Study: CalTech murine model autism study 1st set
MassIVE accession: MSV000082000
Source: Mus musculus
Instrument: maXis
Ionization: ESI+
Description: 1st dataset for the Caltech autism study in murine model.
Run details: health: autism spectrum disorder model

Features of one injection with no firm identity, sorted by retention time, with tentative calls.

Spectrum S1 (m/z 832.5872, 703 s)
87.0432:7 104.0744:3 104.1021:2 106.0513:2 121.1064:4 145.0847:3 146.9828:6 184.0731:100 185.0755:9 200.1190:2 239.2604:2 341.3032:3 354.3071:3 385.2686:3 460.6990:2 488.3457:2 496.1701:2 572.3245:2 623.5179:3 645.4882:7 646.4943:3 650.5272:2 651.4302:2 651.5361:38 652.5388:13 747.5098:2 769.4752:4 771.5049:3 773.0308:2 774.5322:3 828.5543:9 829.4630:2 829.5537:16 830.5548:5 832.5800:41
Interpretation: Ion C48H83NO8P+, likely [M+H]+ of C48H82NO8P; structure open. (p = 0.75)

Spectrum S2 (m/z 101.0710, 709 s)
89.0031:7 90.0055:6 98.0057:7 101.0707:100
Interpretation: Ion C4H9N2O+, likely [M+H]+ of C4H8N2O; structure open.

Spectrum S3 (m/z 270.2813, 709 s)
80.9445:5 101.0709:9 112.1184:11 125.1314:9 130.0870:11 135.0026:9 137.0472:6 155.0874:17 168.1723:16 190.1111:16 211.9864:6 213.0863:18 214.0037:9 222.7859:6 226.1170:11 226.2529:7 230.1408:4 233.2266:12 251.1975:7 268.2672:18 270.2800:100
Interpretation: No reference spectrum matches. No formula scored well.

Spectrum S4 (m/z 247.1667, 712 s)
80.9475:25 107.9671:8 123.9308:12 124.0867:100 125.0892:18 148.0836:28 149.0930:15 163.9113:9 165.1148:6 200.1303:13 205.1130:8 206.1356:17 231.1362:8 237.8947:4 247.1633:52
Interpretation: The ion at 124.0867 would be the monomer if this is a proton-bound dimer. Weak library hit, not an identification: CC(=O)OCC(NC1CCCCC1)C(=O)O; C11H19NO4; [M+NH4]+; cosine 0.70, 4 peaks. No formula scored well.

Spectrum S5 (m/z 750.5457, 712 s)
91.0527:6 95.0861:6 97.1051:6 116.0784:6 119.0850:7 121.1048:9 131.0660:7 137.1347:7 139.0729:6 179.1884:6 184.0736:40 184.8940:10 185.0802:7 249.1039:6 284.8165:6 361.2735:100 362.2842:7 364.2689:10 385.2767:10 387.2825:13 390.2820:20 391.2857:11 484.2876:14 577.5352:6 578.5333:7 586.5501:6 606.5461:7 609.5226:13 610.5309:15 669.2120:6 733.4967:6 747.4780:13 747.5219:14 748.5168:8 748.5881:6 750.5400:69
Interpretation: Peaks explained: 610.5309 C37H73NO3P+, 361.2735 C23H37O3+, 185.0802 C9H13O4+, 184.0736 C5H15NO4P+. Best ion formula, uncertain: C43H77NO7P+. (p = 0.85)

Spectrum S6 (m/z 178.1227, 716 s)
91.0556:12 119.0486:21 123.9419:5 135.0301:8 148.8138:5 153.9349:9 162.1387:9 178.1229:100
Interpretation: Composition C11H16NO+; not identified further. A better scan would help confirm this.

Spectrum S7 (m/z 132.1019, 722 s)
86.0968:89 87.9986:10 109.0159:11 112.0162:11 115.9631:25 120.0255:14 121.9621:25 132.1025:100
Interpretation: Composition C6H14NO2+; not identified further. A better scan would help confirm this.

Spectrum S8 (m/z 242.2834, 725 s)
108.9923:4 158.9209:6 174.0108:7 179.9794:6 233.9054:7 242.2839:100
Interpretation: Composition C16H36N+; not identified further.

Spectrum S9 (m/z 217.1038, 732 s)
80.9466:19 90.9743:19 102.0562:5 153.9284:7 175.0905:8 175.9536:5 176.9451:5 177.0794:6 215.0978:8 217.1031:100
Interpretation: Likely inorganic or metal-containing ion. A better scan would help confirm this. (p = 0.75)

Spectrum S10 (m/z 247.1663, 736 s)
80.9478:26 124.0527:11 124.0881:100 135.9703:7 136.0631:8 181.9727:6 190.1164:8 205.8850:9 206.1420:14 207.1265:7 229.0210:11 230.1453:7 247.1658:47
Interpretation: Best ion formula, uncertain: C12H19N6+. A better scan would help confirm this.

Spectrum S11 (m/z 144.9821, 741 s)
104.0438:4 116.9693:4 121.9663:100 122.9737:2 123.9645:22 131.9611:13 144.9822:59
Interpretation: Likely inorganic or metal-containing ion. (p = 0.80)

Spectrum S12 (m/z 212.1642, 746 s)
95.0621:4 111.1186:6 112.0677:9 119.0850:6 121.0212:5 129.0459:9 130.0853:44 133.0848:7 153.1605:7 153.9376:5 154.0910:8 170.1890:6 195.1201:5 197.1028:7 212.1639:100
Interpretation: Fragment formulas: 130.0853 C6H12NO2+, 119.0850 C9H11+. Ion C12H22NO2+, likely [M+H]+ of C12H21NO2; structure open.

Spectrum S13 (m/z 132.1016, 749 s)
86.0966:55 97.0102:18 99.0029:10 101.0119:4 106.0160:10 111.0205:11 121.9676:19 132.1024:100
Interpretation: Composition C6H14NO2+; not identified further. A better scan would help confirm this.

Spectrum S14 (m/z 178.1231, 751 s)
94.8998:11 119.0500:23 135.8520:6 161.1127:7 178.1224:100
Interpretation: Composition C11H16NO+; not identified further. A better scan would help confirm this.

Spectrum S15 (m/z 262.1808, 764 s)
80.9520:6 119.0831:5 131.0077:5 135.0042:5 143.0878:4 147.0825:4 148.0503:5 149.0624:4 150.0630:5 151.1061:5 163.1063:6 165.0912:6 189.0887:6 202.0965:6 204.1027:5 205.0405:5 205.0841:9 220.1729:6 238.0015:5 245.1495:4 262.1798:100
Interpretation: Best ion formula, uncertain: C16H24NO2+.
